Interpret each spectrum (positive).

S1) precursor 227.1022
m_z 55.0544; i 355; ion C4H7+ | m_z 57.0700; i 315; ion C4H9+ | m_z 67.0542; i 374; ion C5H7+ | m_z 69.0698; i 513; ion C5H9+ | m_z 70.0650; i 665; ion C4H8N+ | m_z 81.0696; i 393; ion C6H9+ | m_z 83.0854; i 322; ion C6H11+ | m_z 84.0442; i 358; ion C4H6NO+ | m_z 86.0961; i 533; ion C5H12N+ | m_z 93.0696; i 407; ion C7H9+ | m_z 95.0853; i 337; ion C7H11+ | m_z 116.9660; i 363 | m_z 121.0646; i 368; ion C8H9O+ | m_z 142.9815; i 928 | m_z 154.9814; i 999 | m_z 167.0696; i 367; ion C9H11O3+ (CH4N2O lost) | m_z 172.9917; i 646 | m_z 199.0076; i 643
Tentative composition C10H15N2O4+. Estimated probability 0.69. Retention 32 s.

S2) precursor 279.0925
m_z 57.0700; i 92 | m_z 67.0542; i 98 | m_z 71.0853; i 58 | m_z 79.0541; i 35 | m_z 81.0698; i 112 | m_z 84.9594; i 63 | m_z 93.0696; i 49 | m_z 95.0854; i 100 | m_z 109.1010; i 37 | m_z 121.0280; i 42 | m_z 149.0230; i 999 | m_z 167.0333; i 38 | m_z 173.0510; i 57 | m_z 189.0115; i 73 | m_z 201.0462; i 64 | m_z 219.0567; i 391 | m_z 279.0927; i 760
Tentative composition C18H16OP+. Much of the strong signal is not assigned to this ion. Retention 35 s.

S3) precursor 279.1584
m_z 57.0700; i 80; ion C4H9+ | m_z 67.0542; i 108; ion C5H7+ | m_z 71.0855; i 78; ion C5H11+ | m_z 81.0698; i 115; ion C6H9+ | m_z 84.9595; i 40 | m_z 93.0694; i 50; ion C7H9+ | m_z 95.0853; i 112; ion C7H11+ | m_z 109.1008; i 46; ion C8H13+ | m_z 121.0279; i 35 | m_z 149.0230; i 999; ion C8H5O3+ | m_z 167.0332; i 53; ion C8H7O4+ | m_z 181.9722; i 37 | m_z 189.0109; i 61 | m_z 201.0459; i 50 | m_z 206.9762; i 45 | m_z 219.0565; i 396
Ion C16H23O4+, likely [M+H]+ of C16H22O4; structure open. Likely class: Benzene and substituted derivatives. Estimated probability 0.91. Retention 45 s.
Ranked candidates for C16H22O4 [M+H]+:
- Dibutyl phthalate, CCCCOC(=O)c1ccccc1C(=O)OCCCC, p=0.30
- Diisobutyl phthalate, CC(C)COC(=O)c1ccccc1C(=O)OCC(C)C, p=0.08
- something else, p=0.62

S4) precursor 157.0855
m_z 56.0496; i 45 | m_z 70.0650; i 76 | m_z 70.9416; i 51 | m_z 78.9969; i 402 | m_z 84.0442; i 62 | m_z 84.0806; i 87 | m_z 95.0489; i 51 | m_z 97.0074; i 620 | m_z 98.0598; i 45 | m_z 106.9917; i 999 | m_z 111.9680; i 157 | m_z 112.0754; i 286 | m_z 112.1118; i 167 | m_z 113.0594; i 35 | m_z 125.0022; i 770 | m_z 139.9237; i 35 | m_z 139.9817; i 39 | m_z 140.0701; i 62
Tentative composition C8H13O3+. Another ion of the same compound would help confirm this. Much of the strong signal is not assigned to this ion. Retention 47 s.

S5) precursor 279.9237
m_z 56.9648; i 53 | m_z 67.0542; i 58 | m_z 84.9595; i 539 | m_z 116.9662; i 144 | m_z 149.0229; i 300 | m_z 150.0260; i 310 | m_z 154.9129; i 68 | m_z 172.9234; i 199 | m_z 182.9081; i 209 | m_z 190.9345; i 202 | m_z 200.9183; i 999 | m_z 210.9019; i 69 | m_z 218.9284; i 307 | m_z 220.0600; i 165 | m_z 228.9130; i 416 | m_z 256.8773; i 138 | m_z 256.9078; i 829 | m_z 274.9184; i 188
Likely inorganic or metal-containing ion. Estimated probability 0.80. Retention 113 s.

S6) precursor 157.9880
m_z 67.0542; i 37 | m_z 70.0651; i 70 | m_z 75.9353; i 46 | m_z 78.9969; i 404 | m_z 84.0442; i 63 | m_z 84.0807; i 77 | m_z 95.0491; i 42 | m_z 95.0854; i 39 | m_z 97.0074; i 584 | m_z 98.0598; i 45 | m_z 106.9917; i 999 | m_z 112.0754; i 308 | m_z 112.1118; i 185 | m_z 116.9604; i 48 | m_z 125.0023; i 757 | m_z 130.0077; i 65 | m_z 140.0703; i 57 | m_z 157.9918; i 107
Unassigned. Retention 128 s.

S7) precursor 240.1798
m_z 55.0544; i 102; ion C4H7+ | m_z 57.0698; i 84; ion C4H9+ | m_z 67.0542; i 107; ion C5H7+ | m_z 81.0333; i 81; ion C5H5O+ | m_z 81.0697; i 140; ion C6H9+ | m_z 84.0442; i 999 | m_z 89.0593; i 238; ion C4H9O2+ | m_z 114.0661; i 102 | m_z 120.0805; i 361 | m_z 129.0652; i 233 | m_z 133.0856; i 75 | m_z 164.0703; i 376 | m_z 170.9749; i 74 | m_z 193.9463; i 103 | m_z 194.0933; i 189 | m_z 194.1172; i 84 | m_z 195.1227; i 400; ion C8H19O5+ (C2H7N lost) | m_z 212.0724; i 90
Tentative composition C10H26NO5+. The call may need more than this one scan. Estimated probability 0.82. Retention 135 s.

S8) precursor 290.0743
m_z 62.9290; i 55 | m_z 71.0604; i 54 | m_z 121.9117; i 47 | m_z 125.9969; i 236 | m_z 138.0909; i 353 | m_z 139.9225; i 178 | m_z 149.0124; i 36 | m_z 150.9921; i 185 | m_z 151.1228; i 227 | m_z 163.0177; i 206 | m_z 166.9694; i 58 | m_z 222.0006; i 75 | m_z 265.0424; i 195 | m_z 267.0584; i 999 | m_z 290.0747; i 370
Fragments with one fitting formula: 138.0909 C8H12NO+, 71.0604 C3H7N2+. Retention 142 s.

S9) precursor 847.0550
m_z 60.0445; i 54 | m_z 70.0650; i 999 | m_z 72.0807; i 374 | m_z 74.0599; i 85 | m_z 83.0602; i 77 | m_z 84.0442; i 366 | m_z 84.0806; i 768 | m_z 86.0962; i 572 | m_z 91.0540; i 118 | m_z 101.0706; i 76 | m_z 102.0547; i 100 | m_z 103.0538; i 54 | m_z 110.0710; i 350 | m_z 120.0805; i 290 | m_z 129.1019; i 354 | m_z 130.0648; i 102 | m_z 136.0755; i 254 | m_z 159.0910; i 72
Fragments with one fitting formula: 159.0910 C10H11N2+, 136.0755 C8H10NO+, 130.0648 C9H8N+, 129.1019 C6H13N2O+, 120.0805 C8H10N+, 110.0710 C5H8N3+, 103.0538 C8H7+, 102.0547 C4H8NO2+, 101.0706 C4H9N2O+, 91.0540 C7H7+, 86.0962 C5H12N+, 84.0806 C5H10N+, 84.0442 C4H6NO+, 83.0602 C4H7N2+, 74.0599 C3H8NO+, 72.0807 C4H10N+, 70.0650 C4H8N+, 60.0445 C2H6NO+. Possible markers: 136.0755 (tyrosine immonium), 120.0805 (phenylalanine immonium), 110.0710 (histidine immonium). Retention 151 s.

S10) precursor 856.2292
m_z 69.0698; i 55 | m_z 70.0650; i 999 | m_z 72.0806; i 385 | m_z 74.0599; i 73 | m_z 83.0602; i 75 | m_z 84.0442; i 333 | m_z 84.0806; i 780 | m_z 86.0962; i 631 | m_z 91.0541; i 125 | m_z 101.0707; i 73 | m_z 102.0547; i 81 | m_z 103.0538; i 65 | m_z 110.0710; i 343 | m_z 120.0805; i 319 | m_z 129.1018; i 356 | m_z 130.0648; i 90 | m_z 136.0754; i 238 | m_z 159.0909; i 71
Fragments with one fitting formula: 159.0909 C10H11N2+, 136.0754 C8H10NO+, 130.0648 C9H8N+, 129.1018 C6H13N2O+, 120.0805 C8H10N+, 110.0710 C5H8N3+, 103.0538 C8H7+, 102.0547 C4H8NO2+, 101.0707 C4H9N2O+, 91.0541 C7H7+, 86.0962 C5H12N+, 84.0806 C5H10N+, 84.0442 C4H6NO+, 83.0602 C4H7N2+, 74.0599 C3H8NO+, 72.0806 C4H10N+, 70.0650 C4H8N+, 69.0698 C5H9+. Possible markers: 136.0754 (tyrosine immonium), 120.0805 (phenylalanine immonium), 110.0710 (histidine immonium). Retention 151 s.

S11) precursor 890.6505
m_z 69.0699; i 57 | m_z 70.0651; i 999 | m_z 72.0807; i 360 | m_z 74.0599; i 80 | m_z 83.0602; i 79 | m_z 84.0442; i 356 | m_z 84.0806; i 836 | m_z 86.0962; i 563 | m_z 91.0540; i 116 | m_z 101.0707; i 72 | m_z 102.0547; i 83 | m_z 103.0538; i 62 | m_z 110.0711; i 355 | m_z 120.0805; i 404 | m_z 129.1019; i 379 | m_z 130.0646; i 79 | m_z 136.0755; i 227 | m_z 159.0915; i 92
Fragments with one fitting formula: 159.0915 C10H11N2+, 136.0755 C8H10NO+, 130.0646 C9H8N+, 129.1019 C6H13N2O+, 120.0805 C8H10N+, 110.0711 C5H8N3+, 103.0538 C8H7+, 102.0547 C4H8NO2+, 101.0707 C4H9N2O+, 91.0540 C7H7+, 86.0962 C5H12N+, 84.0806 C5H10N+, 84.0442 C4H6NO+, 83.0602 C4H7N2+, 74.0599 C3H8NO+, 72.0807 C4H10N+, 70.0651 C4H8N+, 69.0699 C5H9+. Possible markers: 136.0755 (tyrosine immonium), 120.0805 (phenylalanine immonium), 110.0711 (histidine immonium). Retention 154 s.

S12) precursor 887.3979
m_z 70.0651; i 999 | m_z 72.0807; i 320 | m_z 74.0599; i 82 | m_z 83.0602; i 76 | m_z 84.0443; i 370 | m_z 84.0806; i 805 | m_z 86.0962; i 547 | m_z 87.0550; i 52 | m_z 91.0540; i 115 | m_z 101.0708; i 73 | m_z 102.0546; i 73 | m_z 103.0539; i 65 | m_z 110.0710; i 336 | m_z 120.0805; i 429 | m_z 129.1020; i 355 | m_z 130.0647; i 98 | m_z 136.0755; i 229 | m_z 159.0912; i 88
Fragments with one fitting formula: 159.0912 C10H11N2+, 136.0755 C8H10NO+, 130.0647 C9H8N+, 129.1020 C6H13N2O+, 120.0805 C8H10N+, 110.0710 C5H8N3+, 103.0539 C8H7+, 102.0546 C4H8NO2+, 101.0708 C4H9N2O+, 91.0540 C7H7+, 87.0550 C3H7N2O+, 86.0962 C5H12N+, 84.0806 C5H10N+, 84.0443 C4H6NO+, 83.0602 C4H7N2+, 74.0599 C3H8NO+, 72.0807 C4H10N+, 70.0651 C4H8N+. Possible markers: 136.0755 (tyrosine immonium), 120.0805 (phenylalanine immonium), 110.0710 (histidine immonium). Retention 157 s.

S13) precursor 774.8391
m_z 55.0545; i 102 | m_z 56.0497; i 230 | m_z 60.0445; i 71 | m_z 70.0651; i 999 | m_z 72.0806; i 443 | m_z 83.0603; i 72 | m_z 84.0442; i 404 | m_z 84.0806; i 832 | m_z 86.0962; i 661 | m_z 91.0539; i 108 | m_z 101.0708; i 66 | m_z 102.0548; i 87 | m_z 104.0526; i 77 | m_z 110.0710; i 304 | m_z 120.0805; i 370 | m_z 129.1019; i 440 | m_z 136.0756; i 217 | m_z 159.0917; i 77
Fragments with one fitting formula: 159.0917 C10H11N2+, 136.0756 C8H10NO+, 129.1019 C6H13N2O+, 120.0805 C8H10N+, 110.0710 C5H8N3+, 102.0548 C4H8NO2+, 101.0708 C4H9N2O+, 91.0539 C7H7+, 86.0962 C5H12N+, 84.0806 C5H10N+, 84.0442 C4H6NO+, 83.0603 C4H7N2+, 72.0806 C4H10N+, 70.0651 C4H8N+, 60.0445 C2H6NO+, 56.0497 C3H6N+, 55.0545 C4H7+. Possible markers: 136.0756 (tyrosine immonium), 120.0805 (phenylalanine immonium), 110.0710 (histidine immonium). Retention 157 s.

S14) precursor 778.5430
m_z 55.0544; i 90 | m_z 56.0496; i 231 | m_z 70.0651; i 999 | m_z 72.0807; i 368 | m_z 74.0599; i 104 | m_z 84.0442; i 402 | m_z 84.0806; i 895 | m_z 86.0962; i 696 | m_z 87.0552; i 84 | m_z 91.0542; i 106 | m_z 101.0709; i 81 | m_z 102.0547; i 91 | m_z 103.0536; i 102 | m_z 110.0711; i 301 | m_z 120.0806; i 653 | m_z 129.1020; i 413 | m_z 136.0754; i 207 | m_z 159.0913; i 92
Fragments with one fitting formula: 159.0913 C10H11N2+, 136.0754 C8H10NO+, 129.1020 C6H13N2O+, 120.0806 C8H10N+, 110.0711 C5H8N3+, 103.0536 C8H7+, 102.0547 C4H8NO2+, 101.0709 C4H9N2O+, 91.0542 C7H7+, 87.0552 C3H7N2O+, 86.0962 C5H12N+, 84.0806 C5H10N+, 84.0442 C4H6NO+, 74.0599 C3H8NO+, 72.0807 C4H10N+, 70.0651 C4H8N+, 56.0496 C3H6N+, 55.0544 C4H7+. Possible markers: 136.0754 (tyrosine immonium), 120.0806 (phenylalanine immonium), 110.0711 (histidine immonium). Retention 158 s.

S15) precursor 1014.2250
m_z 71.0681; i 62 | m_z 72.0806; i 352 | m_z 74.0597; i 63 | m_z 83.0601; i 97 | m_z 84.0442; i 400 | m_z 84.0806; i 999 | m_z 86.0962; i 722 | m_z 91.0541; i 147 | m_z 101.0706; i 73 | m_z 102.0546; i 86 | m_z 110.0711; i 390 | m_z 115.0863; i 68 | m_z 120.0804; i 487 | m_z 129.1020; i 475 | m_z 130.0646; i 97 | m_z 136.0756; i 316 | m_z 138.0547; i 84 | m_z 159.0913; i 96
Fragments with one fitting formula: 159.0913 C10H11N2+, 138.0547 C7H8NO2+, 136.0756 C8H10NO+, 130.0646 C9H8N+, 129.1020 C6H13N2O+, 120.0804 C8H10N+, 115.0863 C5H11N2O+, 110.0711 C5H8N3+, 102.0546 C4H8NO2+, 101.0706 C4H9N2O+, 91.0541 C7H7+, 86.0962 C5H12N+, 84.0806 C5H10N+, 84.0442 C4H6NO+, 83.0601 C4H7N2+, 74.0597 C3H8NO+, 72.0806 C4H10N+. Possible markers: 136.0756 (tyrosine immonium), 120.0804 (phenylalanine immonium), 110.0711 (histidine immonium). Retention 163 s.

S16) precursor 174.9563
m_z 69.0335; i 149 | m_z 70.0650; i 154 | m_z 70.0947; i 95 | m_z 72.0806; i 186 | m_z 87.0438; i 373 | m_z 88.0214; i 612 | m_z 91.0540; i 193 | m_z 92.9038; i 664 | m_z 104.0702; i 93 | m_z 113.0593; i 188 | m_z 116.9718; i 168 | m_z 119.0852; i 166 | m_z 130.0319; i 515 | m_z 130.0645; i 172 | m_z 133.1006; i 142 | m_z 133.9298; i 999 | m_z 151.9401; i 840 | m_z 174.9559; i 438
Unknown. Retention 168 s.

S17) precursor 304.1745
m_z 69.0334; i 110; ion C4H5O+ | m_z 81.0698; i 33 | m_z 86.0964; i 135 | m_z 100.0214; i 127 | m_z 113.0594; i 999; ion C6H9O2+ | m_z 114.0628; i 695 | m_z 146.0269; i 68 | m_z 213.1040; i 69 | m_z 259.1113; i 235
[M+NH4]+ of C14H22O6; best candidate, uncertain: C=C(C)C(=O)OCCOCCOCCOC(=O)C(=C)C. Estimated probability 0.59. Retention 174 s.
Ranked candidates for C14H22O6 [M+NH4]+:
- C=C(C)C(=O)OCCOCCOCCOC(=O)C(=C)C, p=0.59
- something else, p=0.41

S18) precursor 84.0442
m_z 56.0496; i 277; ion C3H6N+ (CO lost) | m_z 67.0541; i 12 | m_z 84.0442; i 999; ion C4H6NO+ precursor
Ion C4H6NO+, likely [M+H]+ of C4H5NO; structure open. Estimated probability 0.80. Retention 185 s.

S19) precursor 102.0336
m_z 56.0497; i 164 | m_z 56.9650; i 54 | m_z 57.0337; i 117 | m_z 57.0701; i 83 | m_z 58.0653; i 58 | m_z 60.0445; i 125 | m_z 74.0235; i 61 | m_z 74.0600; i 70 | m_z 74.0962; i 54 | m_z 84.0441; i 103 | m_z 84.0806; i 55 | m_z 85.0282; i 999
Unknown. Retention 187 s.

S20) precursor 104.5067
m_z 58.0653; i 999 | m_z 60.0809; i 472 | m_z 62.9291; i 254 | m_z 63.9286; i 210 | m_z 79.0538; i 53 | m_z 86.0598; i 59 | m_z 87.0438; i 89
No confident match or formula. Retention 187 s.

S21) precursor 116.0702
m_z 70.0651; i 999; ion C4H8N+ pyrrolinium (proline/pyrrolidine immonium) | m_z 83.9935; i 35 | m_z 92.9988; i 121 | m_z 116.0703; i 211; ion C5H10NO2+ precursor
[M+H]+ of C5H9NO2, probably Proline, O=C(O)C1CCCN1. Likely class: Carboxylic acids and derivatives. Estimated probability 0.74. Retention 188 s.
Ranked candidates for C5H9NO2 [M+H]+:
- Proline, O=C(O)C1CCCN1, p=0.74
- 2-(prop-1-enylamino)acetic acid, CC=CNCC(=O)O, p=0.05
- 2-iminopentanoic acid, CCCC(=N)C(=O)O, p=0.04
- something else, p=0.17

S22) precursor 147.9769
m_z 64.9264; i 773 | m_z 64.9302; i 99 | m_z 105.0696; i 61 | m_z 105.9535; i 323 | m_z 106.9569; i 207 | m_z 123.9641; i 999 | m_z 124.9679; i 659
Likely inorganic or metal-containing ion. Estimated probability 0.80. Retention 190 s.

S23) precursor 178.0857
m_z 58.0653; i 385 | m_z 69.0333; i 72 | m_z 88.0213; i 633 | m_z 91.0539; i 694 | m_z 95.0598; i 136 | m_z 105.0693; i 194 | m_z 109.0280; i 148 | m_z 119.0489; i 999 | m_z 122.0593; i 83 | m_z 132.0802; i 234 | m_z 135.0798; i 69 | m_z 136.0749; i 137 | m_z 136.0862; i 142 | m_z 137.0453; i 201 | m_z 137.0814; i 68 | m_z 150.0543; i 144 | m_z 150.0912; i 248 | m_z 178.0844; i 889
Neutral losses: CO to 150.0912, C2H4 to 150.0543, C2H2O to 136.0749, CH2O2 to 132.0802. Fragments with one fitting formula: 150.0912 C9H12NO+, 137.0453 C5H5N4O+, 136.0862 C7H10N3+, 135.0798 C9H11O+, 132.0802 C9H10N+, 109.0280 C6H5O2+, 105.0693 C8H9+, 91.0539 C7H7+, 69.0333 C4H5O+, 58.0653 C3H8N+. Possible markers: 91.0539 (benzyl or tropylium). Retention 203 s.

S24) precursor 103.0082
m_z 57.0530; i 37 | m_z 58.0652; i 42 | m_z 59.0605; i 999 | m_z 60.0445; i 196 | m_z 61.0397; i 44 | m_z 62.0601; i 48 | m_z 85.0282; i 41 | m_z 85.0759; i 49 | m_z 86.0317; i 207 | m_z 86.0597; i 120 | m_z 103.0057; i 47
No annotation. Retention 208 s.

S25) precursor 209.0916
m_z 69.0697; i 60; ion C5H9+ | m_z 70.0651; i 999; ion C4H8N+ | m_z 79.0541; i 96; ion C6H7+ | m_z 81.0698; i 77; ion C6H9+ | m_z 84.0443; i 621; ion C4H6NO+ | m_z 91.0541; i 61; ion C7H7+ | m_z 93.0696; i 164; ion C7H9+ | m_z 95.0489; i 101; ion C6H7O+ | m_z 95.0854; i 210; ion C7H11+ | m_z 107.0851; i 68; ion C8H11+ | m_z 117.9591; i 435 | m_z 118.9676; i 72 | m_z 135.1164; i 76 | m_z 158.9861; i 66 | m_z 163.0974; i 109 | m_z 169.9197; i 59 | m_z 181.0964; i 772; ion C9H13N2O2+ (CO lost) | m_z 209.0905; i 440; ion C10H13N2O3+ precursor
Tentative composition C10H13N2O3+. Estimated probability 0.71. Retention 209 s.
Ranked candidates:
- Cyclo(Pro-Glu), O=C(O)CCC1NC(=O)C2CCCN2C1=O as [M+H-H2O]+, p=0.39
- 1,7-diazatricyclo[7.3.0.03,7]dodecane-2,6,8-trione, O=C1C2CCC(=O)N2C(=O)C2CCCN12 as [M+H]+, p=0.07
- PyroGlu-Pro, O=C1CCC(C(=O)N2CCCC2C(=O)O)N1 as [M+H-H2O]+, p=0.04
- something else, p=0.50

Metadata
MS platform: Q Exactive
Run type: blank
Method: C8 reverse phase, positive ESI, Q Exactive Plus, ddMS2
Data set: Mice GIMap Stomach Positive
Repository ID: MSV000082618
